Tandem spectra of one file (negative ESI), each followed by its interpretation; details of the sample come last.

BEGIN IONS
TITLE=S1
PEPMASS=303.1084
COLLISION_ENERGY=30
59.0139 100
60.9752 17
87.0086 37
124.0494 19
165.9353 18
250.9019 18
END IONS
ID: Best ion formula, uncertain: C13H19O8-. The spectrum may be mixed. RT = 89 s.
Peak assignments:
- m/z 87.0086 C3H3O3-
- m/z 59.0139 C2H3O2-

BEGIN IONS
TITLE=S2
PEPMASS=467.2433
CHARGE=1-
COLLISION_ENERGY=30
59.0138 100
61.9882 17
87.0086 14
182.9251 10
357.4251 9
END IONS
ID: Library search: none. Candidate ion formulas, none certain: C20H39N2O8S-, score 0.09. RT = 90 s

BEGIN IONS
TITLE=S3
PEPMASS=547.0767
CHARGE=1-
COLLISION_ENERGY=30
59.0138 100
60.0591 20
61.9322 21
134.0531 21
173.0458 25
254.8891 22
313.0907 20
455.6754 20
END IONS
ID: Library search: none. Formula: undetermined. RT = 90 s

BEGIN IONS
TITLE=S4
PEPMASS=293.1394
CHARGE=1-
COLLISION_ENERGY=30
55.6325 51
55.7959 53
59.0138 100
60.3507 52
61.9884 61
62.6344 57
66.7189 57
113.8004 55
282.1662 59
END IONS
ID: Best ion formula, uncertain: C16H21O5-. Much of the strong signal is not assigned to this ion. RT = 92 s

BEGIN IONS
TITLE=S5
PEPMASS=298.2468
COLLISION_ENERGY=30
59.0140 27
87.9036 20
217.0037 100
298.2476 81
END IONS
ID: Composition C18H33O3-; not identified further. What was isolated is the M+1 isotope of that ion. The spectrum may be mixed. RT = 92 s

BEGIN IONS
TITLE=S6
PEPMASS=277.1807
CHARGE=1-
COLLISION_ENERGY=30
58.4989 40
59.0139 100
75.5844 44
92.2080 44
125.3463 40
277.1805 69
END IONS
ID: Best ion formula, uncertain: C17H25O3-. A better scan would help confirm this. The spectrum may be mixed. RT = 93 s

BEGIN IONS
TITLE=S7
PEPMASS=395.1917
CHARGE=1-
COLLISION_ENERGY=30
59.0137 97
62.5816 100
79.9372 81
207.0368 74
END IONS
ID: Best ion formula, uncertain: C17H31O10-. This ion alone may not settle the call. Much of the strong signal is not assigned to this ion. The spectrum may be mixed. RT = 100 s

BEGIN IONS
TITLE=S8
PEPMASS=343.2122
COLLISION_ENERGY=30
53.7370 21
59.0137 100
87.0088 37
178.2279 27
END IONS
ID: Composition C18H31O6-; not identified further. The spectrum may be mixed. RT = 103 s.
Peak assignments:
- m/z 87.0088 C3H3O3-
- m/z 59.0137 C2H3O2-

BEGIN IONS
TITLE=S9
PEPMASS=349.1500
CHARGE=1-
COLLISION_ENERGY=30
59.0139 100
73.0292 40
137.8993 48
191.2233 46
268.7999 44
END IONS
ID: Best ion formula, uncertain: C15H25O9-. RT = 103 s.
Peak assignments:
- m/z 73.0292 C3H5O2-
- m/z 59.0139 C2H3O2-

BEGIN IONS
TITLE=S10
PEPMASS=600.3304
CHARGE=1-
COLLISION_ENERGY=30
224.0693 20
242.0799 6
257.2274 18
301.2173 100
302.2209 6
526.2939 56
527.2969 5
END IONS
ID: A weak lead: LPC 20:5, C28H48NO7P, [M+CH3COO]-. RT = 111 s.
Peak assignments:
- m/z 526.2939 C27H45NO7P- (loss of C3H6O2)
- m/z 301.2173 C20H29O2-
- m/z 257.2274 C19H29-
- m/z 242.0799 C7H17NO6P-
- m/z 224.0693 C7H15NO5P-

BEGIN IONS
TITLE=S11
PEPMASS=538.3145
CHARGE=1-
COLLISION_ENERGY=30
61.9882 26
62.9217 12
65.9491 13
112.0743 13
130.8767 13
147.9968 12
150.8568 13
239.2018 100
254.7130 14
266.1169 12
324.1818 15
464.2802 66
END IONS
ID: Composition C25H49NO9P-; not identified further. A better scan would help confirm this. RT = 112 s

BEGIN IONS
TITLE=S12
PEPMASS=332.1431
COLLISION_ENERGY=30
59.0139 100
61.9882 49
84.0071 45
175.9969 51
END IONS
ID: Composition C15H23O8-; not identified further. What was isolated is the M+1 isotope of that ion. RT = 113 s

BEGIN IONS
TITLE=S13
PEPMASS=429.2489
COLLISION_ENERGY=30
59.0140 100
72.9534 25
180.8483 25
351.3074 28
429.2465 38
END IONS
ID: Best ion formula, uncertain: C22H37O8-. The spectrum may be mixed. RT = 114 s.
Peak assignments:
- m/z 429.2465 C22H37O8- precursor
- m/z 59.0140 C2H3O2-

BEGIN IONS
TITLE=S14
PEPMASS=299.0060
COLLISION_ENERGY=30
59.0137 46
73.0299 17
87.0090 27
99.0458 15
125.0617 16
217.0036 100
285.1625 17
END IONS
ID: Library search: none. Formula: undetermined. The spectrum may be mixed. RT = 124 s

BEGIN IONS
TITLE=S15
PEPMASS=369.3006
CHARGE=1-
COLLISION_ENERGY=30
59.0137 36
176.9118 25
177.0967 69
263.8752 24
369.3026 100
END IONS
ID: Best ion formula, uncertain: C22H41O4-. The spectrum may be mixed. RT = 128 s

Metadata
Species: Caenorhabditis elegans
Acquired on: Thermo Orbitrap ID-X Tribrid
Preparation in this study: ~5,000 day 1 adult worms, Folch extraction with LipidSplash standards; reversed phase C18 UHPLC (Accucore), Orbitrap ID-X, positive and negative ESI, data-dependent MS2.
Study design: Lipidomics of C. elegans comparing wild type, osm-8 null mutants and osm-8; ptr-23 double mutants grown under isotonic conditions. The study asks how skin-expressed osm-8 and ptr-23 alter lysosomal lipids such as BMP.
Material: whole worms (day 1 adults)
Medium: NGM plates with OP50, 51 mM NaCl
Method: negative mode lipidomics, C18
Time: day 1 adult
Genotype: osm-8(dr170) mutant
Study: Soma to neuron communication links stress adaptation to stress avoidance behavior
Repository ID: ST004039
